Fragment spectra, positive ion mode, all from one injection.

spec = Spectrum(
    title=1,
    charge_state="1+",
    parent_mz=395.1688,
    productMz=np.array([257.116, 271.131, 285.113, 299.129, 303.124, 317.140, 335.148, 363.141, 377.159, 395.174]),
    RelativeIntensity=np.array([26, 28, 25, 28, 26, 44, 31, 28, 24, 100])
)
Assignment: Mass differences fit CH4O to 363.141, C2H4O2 to 335.148. No confident formula. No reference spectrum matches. Elutes at 347 s.

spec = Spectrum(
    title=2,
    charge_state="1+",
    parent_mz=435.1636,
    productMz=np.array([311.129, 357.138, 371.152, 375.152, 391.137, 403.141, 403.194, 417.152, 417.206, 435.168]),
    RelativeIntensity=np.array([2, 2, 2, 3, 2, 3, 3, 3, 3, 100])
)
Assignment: Mass differences fit H2O to 417.152. No confident formula. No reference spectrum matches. Elutes at 308 s.

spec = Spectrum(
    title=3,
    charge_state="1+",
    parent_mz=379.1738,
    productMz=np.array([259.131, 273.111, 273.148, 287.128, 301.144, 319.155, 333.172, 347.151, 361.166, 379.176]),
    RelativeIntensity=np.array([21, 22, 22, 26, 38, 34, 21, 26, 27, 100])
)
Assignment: No confident formula. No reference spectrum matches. Elutes at 389 s.

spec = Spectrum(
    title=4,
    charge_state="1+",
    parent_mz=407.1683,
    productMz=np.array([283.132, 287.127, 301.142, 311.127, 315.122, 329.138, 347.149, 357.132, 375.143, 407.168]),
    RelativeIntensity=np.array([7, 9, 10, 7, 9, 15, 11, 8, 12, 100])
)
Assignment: Likely formula C21H26O8 ([M+H]+, ion C21H27O8+). Confidence 0.86. Elutes at 396 s.
Peaks:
  283.132 C18H19O3+
  287.127 C17H19O4+
  301.142 C18H21O4+
  311.127 C19H19O4+
  315.122 C18H19O5+
  329.138 C19H21O5+
  357.132 C20H21O6+
  375.143 C20H23O7+
  407.168 precursor

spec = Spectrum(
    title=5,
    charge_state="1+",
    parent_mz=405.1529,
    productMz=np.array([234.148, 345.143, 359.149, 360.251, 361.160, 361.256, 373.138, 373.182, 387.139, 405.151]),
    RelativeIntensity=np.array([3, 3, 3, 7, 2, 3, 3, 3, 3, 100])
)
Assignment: Composition C21H25O8+; not identified further. This scan alone may not settle the call. Elutes at 336 s.

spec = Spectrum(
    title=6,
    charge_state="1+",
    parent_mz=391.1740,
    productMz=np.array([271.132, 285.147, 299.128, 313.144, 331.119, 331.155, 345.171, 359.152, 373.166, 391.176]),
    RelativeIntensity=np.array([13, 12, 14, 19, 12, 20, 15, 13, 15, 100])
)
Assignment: Candidate ion formulas, none certain: C22H23N4O3+ (score 0.14, explains 86%). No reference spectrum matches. Elutes at 371 s.

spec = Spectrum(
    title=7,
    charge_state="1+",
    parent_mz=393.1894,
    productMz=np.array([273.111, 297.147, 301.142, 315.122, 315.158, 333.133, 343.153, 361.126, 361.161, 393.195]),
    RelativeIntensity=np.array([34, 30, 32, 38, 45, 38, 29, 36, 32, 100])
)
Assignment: Likely formula C21H28O7 ([M+H]+, ion C21H29O7+). Confidence 0.77. Elutes at 408 s.
Peaks:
  273.111 C16H17O4+
  297.147 C19H21O3+
  301.142 C18H21O4+
  315.122 C18H19O5+
  315.158 C19H23O4+
  333.133 C18H21O6+
  343.153 C20H23O5+

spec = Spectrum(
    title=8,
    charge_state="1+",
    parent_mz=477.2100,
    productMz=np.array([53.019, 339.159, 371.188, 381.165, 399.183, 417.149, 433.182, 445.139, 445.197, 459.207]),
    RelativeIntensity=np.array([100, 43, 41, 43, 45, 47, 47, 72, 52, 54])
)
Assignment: Composition C25H33O9+; not identified further. This scan alone may not settle the call. Elutes at 397 s.

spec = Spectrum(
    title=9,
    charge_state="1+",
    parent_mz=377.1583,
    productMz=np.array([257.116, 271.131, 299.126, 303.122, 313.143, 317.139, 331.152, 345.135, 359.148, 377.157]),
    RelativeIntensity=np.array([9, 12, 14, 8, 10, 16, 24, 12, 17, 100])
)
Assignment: Likely formula C20H24O7 ([M+H]+, ion C20H25O7+). Confidence 0.79. Elutes at 341 s.
Peaks:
  257.116 C16H17O3+
  271.131 C17H19O3+
  299.126 C18H19O4+
  303.122 C17H19O5+
  313.143 C19H21O4+
  331.152 C19H23O5+
  359.148 C20H23O6+
  377.157 precursor

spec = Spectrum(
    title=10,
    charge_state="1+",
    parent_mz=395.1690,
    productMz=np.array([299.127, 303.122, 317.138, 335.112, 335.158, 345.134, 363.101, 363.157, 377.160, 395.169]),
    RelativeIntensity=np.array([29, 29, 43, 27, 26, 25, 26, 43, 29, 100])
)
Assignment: Likely formula C20H26O8 ([M+H]+, ion C20H27O8+). Confidence 0.92. Elutes at 317 s.
Peaks:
  299.127 C18H19O4+
  303.122 C17H19O5+
  317.138 C18H21O5+
  335.112 C17H19O7+
  395.169 precursor

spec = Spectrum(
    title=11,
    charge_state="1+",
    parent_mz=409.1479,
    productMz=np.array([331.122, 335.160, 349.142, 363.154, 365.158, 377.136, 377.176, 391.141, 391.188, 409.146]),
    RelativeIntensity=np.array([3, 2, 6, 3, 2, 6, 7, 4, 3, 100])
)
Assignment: Composition C20H25O9+; not identified further. This scan alone may not settle the call. Elutes at 297 s.

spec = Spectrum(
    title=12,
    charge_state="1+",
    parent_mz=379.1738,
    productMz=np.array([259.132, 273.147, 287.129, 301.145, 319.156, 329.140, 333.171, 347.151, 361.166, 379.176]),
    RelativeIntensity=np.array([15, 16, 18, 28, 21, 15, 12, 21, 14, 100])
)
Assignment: Composition C20H27O7+; not identified further. This scan alone may not settle the call. Elutes at 420 s.

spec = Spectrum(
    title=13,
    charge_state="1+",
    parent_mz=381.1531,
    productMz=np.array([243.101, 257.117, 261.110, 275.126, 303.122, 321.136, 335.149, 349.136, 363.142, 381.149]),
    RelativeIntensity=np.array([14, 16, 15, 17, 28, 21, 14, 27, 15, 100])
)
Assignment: Mass differences fit H2O to 363.142. No confident formula. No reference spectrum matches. Elutes at 319 s.

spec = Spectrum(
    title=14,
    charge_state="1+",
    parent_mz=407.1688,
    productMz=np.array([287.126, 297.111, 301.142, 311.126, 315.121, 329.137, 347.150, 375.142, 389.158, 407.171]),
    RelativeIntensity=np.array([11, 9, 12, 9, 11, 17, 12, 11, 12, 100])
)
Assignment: Mass differences fit H2O to 389.158, CH4O to 375.142. No confident formula. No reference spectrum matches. Elutes at 357 s.

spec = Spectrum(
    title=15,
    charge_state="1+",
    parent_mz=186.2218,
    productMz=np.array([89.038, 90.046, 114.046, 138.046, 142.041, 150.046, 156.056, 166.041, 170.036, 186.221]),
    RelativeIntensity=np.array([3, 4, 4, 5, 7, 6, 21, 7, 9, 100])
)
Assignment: Ion formula probably C12H28N+. The call may need more than this one scan. Elutes at 298 s.

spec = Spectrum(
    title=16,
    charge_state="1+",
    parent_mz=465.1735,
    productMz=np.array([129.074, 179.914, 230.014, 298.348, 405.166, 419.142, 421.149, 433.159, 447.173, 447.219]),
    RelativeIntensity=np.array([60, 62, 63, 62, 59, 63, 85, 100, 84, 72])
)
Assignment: Ion formula probably C23H29O10+. This scan alone may not settle the call. Elutes at 288 s.

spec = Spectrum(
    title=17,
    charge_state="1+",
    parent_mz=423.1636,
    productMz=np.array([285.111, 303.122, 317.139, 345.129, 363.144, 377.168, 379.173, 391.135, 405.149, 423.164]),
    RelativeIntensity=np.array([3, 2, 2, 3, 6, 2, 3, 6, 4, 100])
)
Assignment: Ion formula probably C21H27O9+. Elutes at 346 s.

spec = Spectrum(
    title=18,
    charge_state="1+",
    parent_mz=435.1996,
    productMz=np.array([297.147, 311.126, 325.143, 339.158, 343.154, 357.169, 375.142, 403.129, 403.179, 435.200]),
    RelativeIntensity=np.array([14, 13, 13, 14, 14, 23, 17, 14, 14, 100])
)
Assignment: Likely formula C23H30O8 ([M+H]+, ion C23H31O8+). Confidence 0.89. Elutes at 416 s.
Peaks:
  297.147 C19H21O3+
  325.143 C20H21O4+
  339.158 C21H23O4+
  343.154 C20H23O5+
  357.169 C21H25O5+
  375.142 C20H23O7+
  435.200 precursor

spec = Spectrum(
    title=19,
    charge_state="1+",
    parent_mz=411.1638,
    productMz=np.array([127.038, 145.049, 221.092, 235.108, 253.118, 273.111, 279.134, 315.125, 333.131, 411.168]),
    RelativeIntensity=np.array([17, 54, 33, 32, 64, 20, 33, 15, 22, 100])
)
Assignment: By mass alone: 145.049 C6H9O4+, 127.038 C6H7O3+. No confident formula. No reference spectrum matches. Elutes at 341 s.

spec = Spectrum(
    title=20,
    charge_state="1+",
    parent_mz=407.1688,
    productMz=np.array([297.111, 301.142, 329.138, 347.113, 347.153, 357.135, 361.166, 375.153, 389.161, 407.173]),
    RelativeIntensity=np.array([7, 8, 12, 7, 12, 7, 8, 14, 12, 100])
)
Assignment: No confident formula. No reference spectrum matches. Elutes at 334 s.

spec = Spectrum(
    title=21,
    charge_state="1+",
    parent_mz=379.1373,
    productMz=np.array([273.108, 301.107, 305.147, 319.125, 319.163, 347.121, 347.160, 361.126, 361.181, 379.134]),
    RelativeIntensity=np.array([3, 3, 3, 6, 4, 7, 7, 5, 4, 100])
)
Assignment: Mass differences fit H2O to 361.126. No confident formula. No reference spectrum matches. Elutes at 294 s.

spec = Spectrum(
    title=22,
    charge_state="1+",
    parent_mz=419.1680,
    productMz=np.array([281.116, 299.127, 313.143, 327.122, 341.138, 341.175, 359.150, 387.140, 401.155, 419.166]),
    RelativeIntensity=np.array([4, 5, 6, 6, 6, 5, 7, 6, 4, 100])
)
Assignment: Ion formula probably C22H27O8+. This scan alone may not settle the call. Confidence 0.84. Elutes at 409 s.
Peaks:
  281.116 C18H17O3+
  299.127 C18H19O4+
  313.143 C19H21O4+
  327.122 C19H19O5+
  341.138 C20H21O5+
  341.175 C21H25O4+
  419.166 precursor

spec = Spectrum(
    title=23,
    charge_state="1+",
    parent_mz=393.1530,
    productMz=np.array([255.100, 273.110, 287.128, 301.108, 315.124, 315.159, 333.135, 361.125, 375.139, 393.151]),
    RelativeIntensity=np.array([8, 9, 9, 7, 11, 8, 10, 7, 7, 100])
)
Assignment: Ion formula probably C20H25O8+. This scan alone may not settle the call. Elutes at 362 s.

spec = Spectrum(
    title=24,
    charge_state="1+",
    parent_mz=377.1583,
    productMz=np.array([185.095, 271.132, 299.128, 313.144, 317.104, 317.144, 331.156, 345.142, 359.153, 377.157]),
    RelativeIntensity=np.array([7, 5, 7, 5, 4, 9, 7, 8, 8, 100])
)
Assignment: Likely formula C20H24O7 ([M+H]+, ion C20H25O7+). Elutes at 321 s.

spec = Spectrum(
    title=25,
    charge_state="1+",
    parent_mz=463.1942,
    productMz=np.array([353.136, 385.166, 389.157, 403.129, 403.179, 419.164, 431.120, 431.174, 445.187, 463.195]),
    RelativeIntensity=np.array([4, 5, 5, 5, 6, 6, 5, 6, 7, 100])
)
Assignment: Composition C24H31O9+; not identified further. This scan alone may not settle the call. Elutes at 383 s.

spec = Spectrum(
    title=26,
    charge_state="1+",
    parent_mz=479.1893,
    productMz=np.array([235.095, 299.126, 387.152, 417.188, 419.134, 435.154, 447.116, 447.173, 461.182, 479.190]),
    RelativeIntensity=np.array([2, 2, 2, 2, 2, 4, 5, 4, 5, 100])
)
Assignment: Ion formula probably C24H31O10+. This scan alone may not settle the call. Elutes at 349 s.

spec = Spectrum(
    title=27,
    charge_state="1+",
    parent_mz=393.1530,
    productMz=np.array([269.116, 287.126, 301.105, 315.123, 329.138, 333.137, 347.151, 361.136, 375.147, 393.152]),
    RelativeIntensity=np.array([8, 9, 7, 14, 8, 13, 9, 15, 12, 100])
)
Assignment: Likely formula C20H24O8 ([M+H]+, ion C20H25O8+). Elutes at 312 s.

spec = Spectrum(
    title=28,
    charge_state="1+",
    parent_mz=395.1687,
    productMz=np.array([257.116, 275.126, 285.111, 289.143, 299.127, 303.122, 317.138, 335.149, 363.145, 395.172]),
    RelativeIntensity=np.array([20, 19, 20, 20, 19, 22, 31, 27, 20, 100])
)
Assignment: No confident formula. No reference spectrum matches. Elutes at 368 s.

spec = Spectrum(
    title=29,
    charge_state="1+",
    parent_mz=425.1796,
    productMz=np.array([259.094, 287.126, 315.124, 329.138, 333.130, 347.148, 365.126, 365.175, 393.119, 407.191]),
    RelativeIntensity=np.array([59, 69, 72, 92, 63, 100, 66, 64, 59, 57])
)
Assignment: Ion formula probably C21H29O9+. Elutes at 356 s.

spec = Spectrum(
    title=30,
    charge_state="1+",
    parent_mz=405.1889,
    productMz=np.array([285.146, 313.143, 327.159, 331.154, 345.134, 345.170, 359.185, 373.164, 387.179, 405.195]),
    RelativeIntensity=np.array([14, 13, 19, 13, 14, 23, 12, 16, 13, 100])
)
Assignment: No confident formula. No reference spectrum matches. Elutes at 424 s.

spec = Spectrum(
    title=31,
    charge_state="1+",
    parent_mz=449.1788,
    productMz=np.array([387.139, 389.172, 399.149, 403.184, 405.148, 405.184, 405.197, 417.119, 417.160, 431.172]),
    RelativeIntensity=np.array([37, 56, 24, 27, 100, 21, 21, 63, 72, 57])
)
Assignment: Ion formula probably C23H29O9+. This scan alone may not settle the call. Elutes at 322 s.

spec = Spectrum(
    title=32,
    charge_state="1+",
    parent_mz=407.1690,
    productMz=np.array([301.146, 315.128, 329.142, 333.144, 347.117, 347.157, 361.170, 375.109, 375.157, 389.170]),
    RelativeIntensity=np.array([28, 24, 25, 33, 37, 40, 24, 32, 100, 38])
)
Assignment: Composition C21H27O8+; not identified further. This scan alone may not settle the call. Elutes at 301 s.

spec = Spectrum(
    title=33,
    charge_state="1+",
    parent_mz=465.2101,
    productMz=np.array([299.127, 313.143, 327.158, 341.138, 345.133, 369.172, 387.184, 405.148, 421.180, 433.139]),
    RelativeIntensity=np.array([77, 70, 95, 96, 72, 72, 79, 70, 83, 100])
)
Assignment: Ion formula probably C24H33O9+. Elutes at 416 s.

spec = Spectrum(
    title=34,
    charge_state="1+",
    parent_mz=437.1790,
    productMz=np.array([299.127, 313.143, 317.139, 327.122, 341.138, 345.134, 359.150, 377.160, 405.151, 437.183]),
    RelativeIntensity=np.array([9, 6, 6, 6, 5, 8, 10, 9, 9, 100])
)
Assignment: Mass differences fit CH4O to 405.151. No confident formula. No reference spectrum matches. Elutes at 393 s.

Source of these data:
Source given for the study: environmental samples
Instrument: Q Exactive
Setting: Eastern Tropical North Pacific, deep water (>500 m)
Material: deep seawater dissolved organic matter
Dataset: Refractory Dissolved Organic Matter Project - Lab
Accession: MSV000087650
